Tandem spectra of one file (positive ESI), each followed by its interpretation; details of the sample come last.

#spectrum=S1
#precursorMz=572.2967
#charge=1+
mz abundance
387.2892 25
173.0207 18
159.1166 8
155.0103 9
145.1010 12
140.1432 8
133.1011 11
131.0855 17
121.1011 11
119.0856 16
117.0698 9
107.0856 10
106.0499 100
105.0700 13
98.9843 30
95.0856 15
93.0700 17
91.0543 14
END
Likely the lipid LPS 22:5 (C28H46NO9P, [M+H]+). Estimated probability 0.87. Retention 13.5 min.
Peaks: 387.2892 = C25H39O3+; 173.0207 = C3H10O6P+; 159.1166 = C12H15+; 155.0103 = C3H8O5P+; 145.1010 = C11H13+; 140.1432 = C9H18N+; 133.1011 = C10H13+; 131.0855 = C10H11+; 121.1011 = C9H13+; 119.0856 = C9H11+; 117.0698 = C9H9+; 107.0856 = C8H11+; 106.0499 = C3H8NO3+; 105.0700 = C8H9+; 98.9843 = H4O4P+; 95.0856 = C7H11+; 93.0700 = C7H9+; 91.0543 = C7H7+

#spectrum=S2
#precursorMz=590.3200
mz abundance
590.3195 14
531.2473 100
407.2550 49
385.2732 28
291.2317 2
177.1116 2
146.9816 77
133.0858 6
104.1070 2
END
Likely the lipid LPC 22:6 (C30H50NO7P, [M+Na]+). Estimated probability 0.76. Retention 15.0 min.
Peaks: 590.3195 = C30H50NNaO7P+ (precursor); 531.2473 = C27H41NaO7P+ loss of C3H9N; 146.9816 = C2H5NaO4P+

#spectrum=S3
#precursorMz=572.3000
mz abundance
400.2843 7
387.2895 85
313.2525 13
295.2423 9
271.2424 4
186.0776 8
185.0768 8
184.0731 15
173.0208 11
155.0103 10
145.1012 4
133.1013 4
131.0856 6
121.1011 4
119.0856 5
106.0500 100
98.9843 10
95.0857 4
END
Likely the lipid LPS 22:5 (C28H46NO9P, [M+H]+). Estimated probability 0.85. Retention 14.9 min.
Peaks: 387.2895 = C25H39O3+; 313.2525 = C22H33O+; 295.2423 = C22H31+; 271.2424 = C20H31+; 184.0731 = C5H15NO4P+; 173.0208 = C3H10O6P+; 155.0103 = C3H8O5P+; 131.0856 = C10H11+; 121.1011 = C9H13+; 119.0856 = C9H11+; 106.0500 = C3H8NO3+; 98.9843 = H4O4P+; 95.0857 = C7H11+

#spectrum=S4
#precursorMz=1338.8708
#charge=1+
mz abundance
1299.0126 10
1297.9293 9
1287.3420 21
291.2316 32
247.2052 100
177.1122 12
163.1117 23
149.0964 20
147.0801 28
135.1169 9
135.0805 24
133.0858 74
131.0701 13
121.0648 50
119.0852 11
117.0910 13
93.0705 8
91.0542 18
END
Fragments with one fitting formula: 135.1169 C10H15+, 119.0852 C9H11+, 93.0705 C7H9+, 91.0542 C7H7+. No confident formula. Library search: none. Retention 12.9 min.

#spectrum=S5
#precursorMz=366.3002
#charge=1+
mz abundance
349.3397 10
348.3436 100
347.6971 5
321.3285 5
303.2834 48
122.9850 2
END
Ion formula probably C22H40NO3+. This scan alone may not settle the call. Much of the strong signal is not assigned to this ion. Retention 12.8 min.

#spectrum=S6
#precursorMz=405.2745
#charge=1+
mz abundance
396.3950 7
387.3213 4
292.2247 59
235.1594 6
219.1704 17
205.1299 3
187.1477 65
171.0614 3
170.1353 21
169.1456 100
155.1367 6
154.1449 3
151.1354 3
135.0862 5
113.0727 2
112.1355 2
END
Ranked ion formulas (unconfirmed): C23H37N2O4+, score 0.32. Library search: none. Retention 13.1 min.

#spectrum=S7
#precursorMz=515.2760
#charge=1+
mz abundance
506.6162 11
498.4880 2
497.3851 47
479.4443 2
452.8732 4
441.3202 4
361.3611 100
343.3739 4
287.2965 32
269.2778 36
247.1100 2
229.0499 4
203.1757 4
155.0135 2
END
Ion formula probably C26H44O8P+. This scan alone may not settle the call. Much of the strong signal is not assigned to this ion. Retention 13.7 min.

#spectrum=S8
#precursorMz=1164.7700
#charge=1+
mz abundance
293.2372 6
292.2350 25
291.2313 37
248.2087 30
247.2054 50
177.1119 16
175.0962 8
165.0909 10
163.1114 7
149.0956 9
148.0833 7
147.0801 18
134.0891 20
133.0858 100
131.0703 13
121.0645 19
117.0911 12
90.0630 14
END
Tentatively CCCCCCCCCc1ccc(OCCOCCOCCOCCOCCOCCOCCOCCOCCOCCOCCOCCOCCOCCOCCOCCOCCOCCOCCOCCOCCO)cc1 (C57H108O22, [M+NH4]+). What was isolated is the M+2 isotope of that ion. Estimated probability 0.53. Retention 13.5 min.

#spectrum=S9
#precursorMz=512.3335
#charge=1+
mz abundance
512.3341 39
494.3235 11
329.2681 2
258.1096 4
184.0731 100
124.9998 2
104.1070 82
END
A weak lead: LPC 16:0;O, C24H50NO8P, [M+H]+. Estimated probability 0.99. Retention 15.0 min.
Peaks: 512.3341 = C24H51NO8P+ (precursor); 494.3235 = C24H49NO7P+ loss of H2O; 258.1096 = C8H21NO6P+; 184.0731 = C5H15NO4P+; 104.1070 = C5H14NO+

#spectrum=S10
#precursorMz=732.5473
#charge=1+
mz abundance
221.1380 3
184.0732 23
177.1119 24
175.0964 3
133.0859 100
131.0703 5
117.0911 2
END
[M+NH4]+ of C36H74O13; a weak lead is CCCCCCCCCCCCOCCOCCOCCOCCOCCOCCOCCOCCOCCOCCOCCOCCO or something close to it. Likely class: Organooxygen compounds. Estimated probability 0.56. Retention 14.5 min.
Peaks: 184.0732 = C9H12O4+•; 177.1119 = C8H17O4+; 133.0859 = C6H13O3+; 131.0703 = C6H11O3+
Structure candidates for C36H74O13 [M+NH4]+, most likely first: CCCCCCCCCCCCOCCOCCOCCOCCOCCOCCOCCOCCOCCOCCOCCOCCO 0.56; not listed 0.44

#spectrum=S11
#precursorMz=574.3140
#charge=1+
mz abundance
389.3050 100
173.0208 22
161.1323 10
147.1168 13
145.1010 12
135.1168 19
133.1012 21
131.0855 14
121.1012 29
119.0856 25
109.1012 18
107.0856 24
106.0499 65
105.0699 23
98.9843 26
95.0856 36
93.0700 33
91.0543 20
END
A weak lead: LPS 22:4, C28H48NO9P, [M+H]+. Estimated probability 0.69. Retention 14.0 min.
Peaks: 389.3050 = C25H41O3+; 173.0208 = C3H10O6P+; 161.1323 = C12H17+; 147.1168 = C11H15+; 145.1010 = C11H13+; 135.1168 = C10H15+; 133.1012 = C10H13+; 131.0855 = C10H11+; 121.1012 = C9H13+; 119.0856 = C9H11+; 109.1012 = C8H13+; 107.0856 = C8H11+; 106.0499 = C3H8NO3+; 105.0699 = C8H9+; 98.9843 = H4O4P+; 95.0856 = C7H11+; 93.0700 = C7H9+; 91.0543 = C7H7+

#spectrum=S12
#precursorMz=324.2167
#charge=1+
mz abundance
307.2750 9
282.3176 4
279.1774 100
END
Ion formula probably C18H30NO4+. Much of the strong signal is not assigned to this ion. Retention 14.1 min.

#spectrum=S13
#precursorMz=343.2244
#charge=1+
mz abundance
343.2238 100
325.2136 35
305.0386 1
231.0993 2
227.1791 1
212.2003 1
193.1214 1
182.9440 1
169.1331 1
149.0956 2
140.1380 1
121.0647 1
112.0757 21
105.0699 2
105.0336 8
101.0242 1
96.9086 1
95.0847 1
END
Precursor loses H2O to 325.2136. Fragments with one fitting formula: 105.0699 C8H9+. Ranked ion formulas (unconfirmed): C17H31N2O5+, score 0.11. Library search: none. Retention 13.0 min.

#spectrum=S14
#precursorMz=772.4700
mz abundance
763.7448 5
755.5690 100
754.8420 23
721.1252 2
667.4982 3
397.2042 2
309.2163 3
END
The ion is C36H70NO16+. This scan alone may not settle the call. Much of the strong signal is not assigned to this ion. Retention 14.6 min.

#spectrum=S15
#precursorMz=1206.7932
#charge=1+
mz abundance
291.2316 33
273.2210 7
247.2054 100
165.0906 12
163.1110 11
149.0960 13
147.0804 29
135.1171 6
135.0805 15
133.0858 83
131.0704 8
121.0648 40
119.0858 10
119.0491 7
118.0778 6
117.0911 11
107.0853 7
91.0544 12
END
Fragments with one fitting formula: 135.1171 C10H15+, 119.0858 C9H11+, 107.0853 C8H11+, 91.0544 C7H7+. No confident formula. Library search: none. Retention 13.2 min.

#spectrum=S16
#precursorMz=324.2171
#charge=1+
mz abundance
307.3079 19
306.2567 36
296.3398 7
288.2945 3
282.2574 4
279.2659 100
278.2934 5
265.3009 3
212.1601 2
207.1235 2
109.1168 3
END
Ion formula probably C18H30NO4+. This scan alone may not settle the call. Much of the strong signal is not assigned to this ion. Retention 13.0 min.

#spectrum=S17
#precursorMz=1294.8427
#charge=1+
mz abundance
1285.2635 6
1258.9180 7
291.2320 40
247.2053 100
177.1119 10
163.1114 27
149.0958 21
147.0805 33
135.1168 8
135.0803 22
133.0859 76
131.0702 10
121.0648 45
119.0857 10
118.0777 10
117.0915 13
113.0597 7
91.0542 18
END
Fragments with one fitting formula: 135.1168 C10H15+, 119.0857 C9H11+, 91.0542 C7H7+. No confident formula. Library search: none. Retention 12.9 min.

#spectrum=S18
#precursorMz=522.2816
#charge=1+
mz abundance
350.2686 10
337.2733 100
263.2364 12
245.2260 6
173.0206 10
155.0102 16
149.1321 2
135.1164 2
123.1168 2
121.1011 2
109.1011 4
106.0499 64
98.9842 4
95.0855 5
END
Likely the lipid LPS 18:2 (C24H44NO9P, [M+H]+). This scan alone may not settle the call. Estimated probability 0.72. Retention 13.0 min.
Peaks: 350.2686 = C21H36NO3+; 337.2733 = C21H37O3+; 263.2364 = C18H31O+; 245.2260 = C18H29+; 173.0206 = C3H10O6P+; 155.0102 = C3H8O5P+; 106.0499 = C3H8NO3+; 98.9842 = H4O4P+; 95.0855 = C7H11+

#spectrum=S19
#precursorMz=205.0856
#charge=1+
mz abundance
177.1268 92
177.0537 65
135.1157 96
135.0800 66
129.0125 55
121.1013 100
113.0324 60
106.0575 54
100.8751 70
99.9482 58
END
Likely formula C12H12O3 ([M+H]+, ion C12H13O3+). Retention 13.3 min.

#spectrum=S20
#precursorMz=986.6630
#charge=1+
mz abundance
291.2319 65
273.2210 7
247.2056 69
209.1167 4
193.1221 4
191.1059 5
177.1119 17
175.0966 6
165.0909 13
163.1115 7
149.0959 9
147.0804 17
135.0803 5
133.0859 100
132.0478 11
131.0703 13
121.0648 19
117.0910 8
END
[M+NH4]+ of C49H92O18; a weak lead is CCCCCCCCCc1ccc(OCCOCCOCCOCCOCCOCCOCCOCCOCCOCCOCCOCCOCCOCCOCCOCCOCCO)cc1 or something close to it. Estimated probability 0.51. Retention 13.8 min.
Peaks: 291.2319 = C19H31O2+; 273.2210 = C19H29O+; 247.2056 = C17H27O+; 193.1221 = C12H17O2+; 191.1059 = C12H15O2+; 177.1119 = C8H17O4+; 175.0966 = C8H15O4+; 165.0909 = C10H13O2+; 163.1115 = C11H15O+; 149.0959 = C10H13O+; 147.0804 = C10H11O+; 135.0803 = C9H11O+; 133.0859 = C6H13O3+; 131.0703 = C6H11O3+; 121.0648 = C8H9O+; 117.0910 = C6H13O2+
Structure candidates for C49H92O18 [M+NH4]+, most likely first: CCCCCCCCCc1ccc(OCCOCCOCCOCCOCCOCCOCCOCCOCCOCCOCCOCCOCCOCCOCCOCCOCCO)cc1 0.43; not listed 0.57

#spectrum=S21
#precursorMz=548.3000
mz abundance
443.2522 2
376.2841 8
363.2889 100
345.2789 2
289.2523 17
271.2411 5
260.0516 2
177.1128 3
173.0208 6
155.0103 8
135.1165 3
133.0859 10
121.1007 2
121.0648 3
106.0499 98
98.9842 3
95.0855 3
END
Likely formula C26H46NO9P ([M+H]+, ion C26H47NO9P+). Likely class: Glycerophospholipids. Estimated probability 0.99. Retention 13.5 min.
Peaks: 376.2841 = C23H38NO3+; 363.2889 = C23H39O3+; 289.2523 = C20H33O+; 271.2411 = C20H31+; 173.0208 = C3H10O6P+; 155.0103 = C3H8O5P+; 133.0859 = C6H13O3+; 106.0499 = C3H8NO3+

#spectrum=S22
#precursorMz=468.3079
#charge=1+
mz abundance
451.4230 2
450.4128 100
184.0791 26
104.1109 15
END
Ion formula probably C22H47NO7P+. Much of the strong signal is not assigned to this ion. Retention 13.7 min.

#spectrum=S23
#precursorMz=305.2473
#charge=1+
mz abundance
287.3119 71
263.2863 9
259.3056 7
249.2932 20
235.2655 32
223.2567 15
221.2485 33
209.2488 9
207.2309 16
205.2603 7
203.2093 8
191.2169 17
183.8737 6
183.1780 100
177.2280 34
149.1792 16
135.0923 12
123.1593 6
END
Ion formula probably C20H33O2+. Much of the strong signal is not assigned to this ion. Retention 14.1 min.

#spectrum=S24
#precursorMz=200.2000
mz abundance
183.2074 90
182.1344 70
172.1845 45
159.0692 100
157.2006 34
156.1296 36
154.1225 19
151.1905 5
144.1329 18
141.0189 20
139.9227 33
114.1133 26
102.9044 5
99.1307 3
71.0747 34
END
Ion formula probably C12H26NO+. Much of the strong signal is not assigned to this ion. Retention 13.1 min.

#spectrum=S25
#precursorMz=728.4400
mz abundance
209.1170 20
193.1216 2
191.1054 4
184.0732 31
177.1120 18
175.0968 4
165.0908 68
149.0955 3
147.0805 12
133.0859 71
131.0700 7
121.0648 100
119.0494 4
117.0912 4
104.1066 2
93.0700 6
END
Fragments with one fitting formula: 93.0700 C7H9+. Ranked ion formulas (unconfirmed): C34H66NO15+, score 0.11. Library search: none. Retention 14.9 min.

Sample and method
Organism: Mus musculus; MERS coronavirus
Instrument: LTQ Orbitrap Velos
Dose: 5x10^6 pfu
Material: lung
Treatment: icMERS-CoV MA1 infection, 5x10^6 pfu
Method: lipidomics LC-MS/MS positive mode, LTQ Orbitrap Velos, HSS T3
Time: day 4
Strain: C57BL/6J-hDPP4
Study: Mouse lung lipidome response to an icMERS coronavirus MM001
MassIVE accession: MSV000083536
